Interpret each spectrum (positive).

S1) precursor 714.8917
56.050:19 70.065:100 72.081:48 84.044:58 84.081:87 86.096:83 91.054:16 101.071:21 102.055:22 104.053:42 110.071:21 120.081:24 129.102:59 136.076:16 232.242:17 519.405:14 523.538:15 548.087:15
Fragments with one fitting formula: 136.076 C8H10NO+, 129.102 C6H13N2O+, 120.081 C8H10N+, 110.071 C5H8N3+, 102.055 C4H8NO2+, 101.071 C4H9N2O+, 91.054 C7H7+, 86.096 C5H12N+, 84.081 C5H10N+, 84.044 C4H6NO+, 72.081 C4H10N+, 70.065 C4H8N+, 56.050 C3H6N+. No confident formula. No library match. Observed at 659 s. CE 40.

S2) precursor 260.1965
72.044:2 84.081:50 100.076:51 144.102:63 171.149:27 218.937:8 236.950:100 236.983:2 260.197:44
Fragments with one fitting formula: 171.149 C9H19N2O+, 144.102 C7H14NO2+, 100.076 C5H10NO+, 84.081 C5H10N+. No confident formula. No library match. Observed at 659 s. CE 40.

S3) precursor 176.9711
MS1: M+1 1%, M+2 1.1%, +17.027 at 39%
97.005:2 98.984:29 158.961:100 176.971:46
[M+H]+ of CH6O6P2; best candidate, uncertain: Medronic acid, O=P(O)(O)CP(=O)(O)O. Class: Organic phosphonic acids and derivatives. Observed at 660 s. CE 40.
Candidates for CH6O6P2 [M+H]+, with the chance of each: Medronic acid, O=P(O)(O)CP(=O)(O)O: 0.51; other: 0.49
Assigned peaks: 176.971: precursor; 158.961: CH5O5P2+ (H2O lost)

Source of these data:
Mass spectrometer: Thermo Q Exactive HF-X Orbitrap
This injection: method: data-dependent MS/MS, positive mode; run type: pooled QC; chromatography: HILIC; SeQuant ZIC- pHILIC (150 x 2.1mm,5um); material: Brain
Data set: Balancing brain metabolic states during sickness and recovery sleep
